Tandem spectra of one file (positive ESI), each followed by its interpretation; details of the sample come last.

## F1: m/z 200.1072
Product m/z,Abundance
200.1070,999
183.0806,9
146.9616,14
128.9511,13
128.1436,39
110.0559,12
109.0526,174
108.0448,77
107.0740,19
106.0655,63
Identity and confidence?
Likely formula C13H13NO ([M+H]+, ion C13H14NO+). Likely class: Benzene and substituted derivatives. (p = 0.99). RT = 4.4 min.
Chance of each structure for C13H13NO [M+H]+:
  p-(p-Toluidino)phenol, Cc1ccc(Nc2ccc(O)cc2)cc1 (0.16)
  4-(2-methylanilino)phenol, Cc1ccccc1Nc1ccc(O)cc1 (0.03)
  other (0.81)

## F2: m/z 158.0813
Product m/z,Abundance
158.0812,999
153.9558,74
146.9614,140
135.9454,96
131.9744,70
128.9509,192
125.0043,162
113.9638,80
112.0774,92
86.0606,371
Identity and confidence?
Ion formula C7H12NO3+; adduct and structure open. Another ion of the same compound would help confirm this. RT = 4.4 min

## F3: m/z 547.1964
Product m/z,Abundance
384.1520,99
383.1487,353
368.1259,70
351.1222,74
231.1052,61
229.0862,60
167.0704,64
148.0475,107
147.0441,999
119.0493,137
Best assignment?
Likely formula C31H30O9 ([M+H]+, ion C31H31O9+). (p = 0.75). RT = 4.4 min

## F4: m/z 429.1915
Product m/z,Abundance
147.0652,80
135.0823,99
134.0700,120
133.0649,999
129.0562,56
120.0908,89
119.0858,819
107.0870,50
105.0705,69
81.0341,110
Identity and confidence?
Ion formula probably C24H29O7+. A better scan would help confirm this. (p = 0.73). RT = 4.4 min

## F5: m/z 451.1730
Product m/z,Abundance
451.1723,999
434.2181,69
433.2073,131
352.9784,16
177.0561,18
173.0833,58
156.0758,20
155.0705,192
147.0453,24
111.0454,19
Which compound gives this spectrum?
Ion formula probably C24H28NaO7+. Another ion of the same compound would help confirm this. RT = 4.4 min

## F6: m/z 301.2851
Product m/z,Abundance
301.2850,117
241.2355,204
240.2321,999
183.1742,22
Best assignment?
[M+H]+ of C17H36N2O2; probably lauramidopropyl dimethylamine oxide, CCCCCCCCCCCC(=O)NCCC[N+](C)(C)[O-] or a near isomer. Likely class: Fatty Acyls. (p = 0.76). RT = 4.4 min.
Chance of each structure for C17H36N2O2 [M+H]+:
  lauramidopropyl dimethylamine oxide, CCCCCCCCCCCC(=O)NCCC[N+](C)(C)[O-] (0.76)
  other (0.24)

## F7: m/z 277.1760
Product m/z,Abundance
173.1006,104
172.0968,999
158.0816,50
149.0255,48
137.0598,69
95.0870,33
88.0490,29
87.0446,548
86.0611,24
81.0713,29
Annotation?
Ion formula probably C12H25N2O5+. (p = 0.90). RT = 4.4 min

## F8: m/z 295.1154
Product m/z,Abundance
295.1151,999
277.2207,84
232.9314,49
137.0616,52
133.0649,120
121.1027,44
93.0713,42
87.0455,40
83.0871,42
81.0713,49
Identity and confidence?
Ion formula probably C13H20NaO6+. Another ion of the same compound would help confirm this. RT = 4.4 min

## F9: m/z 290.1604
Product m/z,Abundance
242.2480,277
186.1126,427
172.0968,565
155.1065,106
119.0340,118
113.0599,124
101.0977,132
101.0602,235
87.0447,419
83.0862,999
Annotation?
Ion formula probably C13H24NO6+. (p = 0.81). RT = 4.5 min

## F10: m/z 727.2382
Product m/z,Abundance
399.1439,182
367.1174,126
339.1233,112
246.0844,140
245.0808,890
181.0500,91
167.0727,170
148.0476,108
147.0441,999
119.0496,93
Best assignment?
Likely formula C40H38O13 ([M+H]+, ion C40H39O13+). (p = 0.74). RT = 4.5 min.
Chance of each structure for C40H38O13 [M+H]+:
  COc1cc(C2OC(c3cc(OC)c(O)c(OC)c3)C(COC(=O)C=Cc3ccc(O)cc3)C2COC(=O)C=Cc2ccc(O)cc2)cc(C=O)c1O (0.10)
  other (0.90)

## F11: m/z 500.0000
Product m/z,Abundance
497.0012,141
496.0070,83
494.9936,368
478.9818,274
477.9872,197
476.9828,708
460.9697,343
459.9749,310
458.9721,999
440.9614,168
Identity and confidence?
Likely inorganic or metal-containing ion. (p = 0.80). RT = 4.5 min

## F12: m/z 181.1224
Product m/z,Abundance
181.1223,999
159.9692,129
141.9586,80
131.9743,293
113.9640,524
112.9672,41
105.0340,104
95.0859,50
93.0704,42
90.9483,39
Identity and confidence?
Ion formula C11H17O2+; adduct and structure open. A better scan would help confirm this. Much of the strong signal is not assigned to this ion. RT = 4.5 min

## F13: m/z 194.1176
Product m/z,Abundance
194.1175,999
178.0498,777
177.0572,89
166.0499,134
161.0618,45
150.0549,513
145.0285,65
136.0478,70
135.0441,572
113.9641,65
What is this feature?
Neutral losses: C3H9N to 135.0441. Ion formula probably C11H16NO2+. (p = 0.52). RT = 4.6 min

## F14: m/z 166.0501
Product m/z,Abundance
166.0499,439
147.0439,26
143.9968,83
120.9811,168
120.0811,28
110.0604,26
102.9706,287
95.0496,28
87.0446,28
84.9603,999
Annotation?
Probably not a sample metabolite as such: calcium adduct ion, CaC2H12N3O3+. (p = 0.59). RT = 4.6 min

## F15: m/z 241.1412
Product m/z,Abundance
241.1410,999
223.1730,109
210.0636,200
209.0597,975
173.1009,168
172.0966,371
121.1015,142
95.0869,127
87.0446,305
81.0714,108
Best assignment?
Low-mass fragments fit 87.0446 C4H7O2+. RT = 4.6 min

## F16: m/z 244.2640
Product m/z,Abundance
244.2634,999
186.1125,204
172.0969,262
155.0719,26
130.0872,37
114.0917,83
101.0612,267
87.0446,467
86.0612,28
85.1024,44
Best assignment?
Unassigned. RT = 4.6 min

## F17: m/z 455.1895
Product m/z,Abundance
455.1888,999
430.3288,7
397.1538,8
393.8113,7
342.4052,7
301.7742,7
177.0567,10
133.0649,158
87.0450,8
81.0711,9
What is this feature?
Tentatively 1,4,7,14,17,20-hexaoxacyclohexacosane-8,13,21,26-tetrone, O=C1CCCCC(=O)OCCOCCOC(=O)CCCCC(=O)OCCOCCO1 (C20H32O10, [M+Na]+). Likely class: Carboxylic acids and derivatives. Another ion of the same compound would help confirm this. (p = 0.61). RT = 4.6 min

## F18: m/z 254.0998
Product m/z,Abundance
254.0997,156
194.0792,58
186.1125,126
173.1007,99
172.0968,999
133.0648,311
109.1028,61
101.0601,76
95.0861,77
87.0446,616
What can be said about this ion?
Tentatively 2-[acetyl(2-acetyloxyethyl)amino]ethyl acetate, CC(=O)OCCN(CCOC(C)=O)C(C)=O (C10H17NO5, [M+Na]+). (p = 0.61). RT = 4.6 min.
Chance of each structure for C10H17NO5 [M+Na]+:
  2-[acetyl(2-acetyloxyethyl)amino]ethyl acetate, CC(=O)OCCN(CCOC(C)=O)C(C)=O (0.61)
  other (0.39)

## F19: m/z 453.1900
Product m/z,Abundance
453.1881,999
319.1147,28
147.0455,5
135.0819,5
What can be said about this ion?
Ion formula probably C24H30NaO7+. A better scan would help confirm this. (p = 0.90). RT = 4.6 min

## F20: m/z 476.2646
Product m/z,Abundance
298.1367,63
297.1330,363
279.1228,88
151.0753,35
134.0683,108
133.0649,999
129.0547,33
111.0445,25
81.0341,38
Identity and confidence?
Ion formula probably C26H38NO7+. (p = 0.52). RT = 4.6 min

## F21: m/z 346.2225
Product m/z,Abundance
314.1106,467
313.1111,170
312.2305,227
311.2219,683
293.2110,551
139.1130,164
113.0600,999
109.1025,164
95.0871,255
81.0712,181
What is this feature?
Ion formula probably C17H32NO6+. A better scan would help confirm this. Much of the strong signal is not assigned to this ion. RT = 4.7 min

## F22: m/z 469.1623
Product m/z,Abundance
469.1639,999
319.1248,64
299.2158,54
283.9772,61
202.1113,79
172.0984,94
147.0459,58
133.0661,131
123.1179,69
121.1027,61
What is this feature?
Ion formula C24H30KO7+; adduct and structure open. Another ion of the same compound would help confirm this. RT = 4.7 min

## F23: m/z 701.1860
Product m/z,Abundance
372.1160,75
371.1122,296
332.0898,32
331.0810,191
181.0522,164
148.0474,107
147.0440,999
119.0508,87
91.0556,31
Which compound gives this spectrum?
Ion formula probably C37H33O14+. A better scan would help confirm this. (p = 0.74). RT = 4.7 min

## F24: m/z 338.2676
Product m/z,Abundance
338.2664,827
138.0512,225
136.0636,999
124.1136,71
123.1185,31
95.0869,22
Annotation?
Ion formula C18H37NNaO3+; adduct and structure open. Another ion of the same compound would help confirm this. RT = 4.7 min

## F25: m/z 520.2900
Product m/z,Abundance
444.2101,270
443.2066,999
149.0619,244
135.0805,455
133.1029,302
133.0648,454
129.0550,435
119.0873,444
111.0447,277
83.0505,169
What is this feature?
Low-mass fragments fit 129.0550 C6H9O3+, 111.0447 C6H7O2+. RT = 4.7 min

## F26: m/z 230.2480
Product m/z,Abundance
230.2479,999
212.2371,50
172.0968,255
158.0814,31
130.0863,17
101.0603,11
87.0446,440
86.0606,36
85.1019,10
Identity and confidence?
Neutral losses: H2O to 212.2371. Ion formula probably C14H32NO+. This spectrum alone may not be enough to confirm it. RT = 4.7 min

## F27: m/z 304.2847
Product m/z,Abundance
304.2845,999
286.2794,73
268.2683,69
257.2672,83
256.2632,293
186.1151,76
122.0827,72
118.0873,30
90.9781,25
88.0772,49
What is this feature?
Ion formula C17H38NO3+; adduct and structure open. RT = 4.7 min

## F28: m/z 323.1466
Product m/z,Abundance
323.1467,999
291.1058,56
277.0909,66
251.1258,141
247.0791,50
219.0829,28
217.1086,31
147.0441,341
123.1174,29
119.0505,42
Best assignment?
Ion formula probably C15H24NaO6+. A better scan would help confirm this. (p = 0.72). RT = 4.8 min.
Chance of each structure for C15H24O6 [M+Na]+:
  2-[2-(2-prop-2-enoyloxypropoxy)propoxy]propyl prop-2-enoate, C=CC(=O)OCC(C)OCC(C)OCC(C)OC(=O)C=C (0.13)
  other (0.87)

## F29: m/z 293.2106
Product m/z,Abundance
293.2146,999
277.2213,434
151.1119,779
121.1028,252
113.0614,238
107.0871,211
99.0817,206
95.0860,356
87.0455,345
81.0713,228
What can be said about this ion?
Low-mass fragments fit 95.0860 C7H11+. RT = 4.8 min

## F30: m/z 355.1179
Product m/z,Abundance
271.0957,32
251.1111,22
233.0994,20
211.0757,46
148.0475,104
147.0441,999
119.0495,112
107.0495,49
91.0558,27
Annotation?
Likely formula C20H18O6 ([M+H]+, ion C20H19O6+). Likely class: Cinnamic acids and derivatives. (p = 0.86). RT = 4.8 min

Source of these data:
Species: Zea mays
Instrument: Q-Exactive
Sample: method: Q-Exactive LC-MS/MS; health: healthy
Project: 3D-Maize I
Tags: Maize, Metabolomics, LC-MS/MS
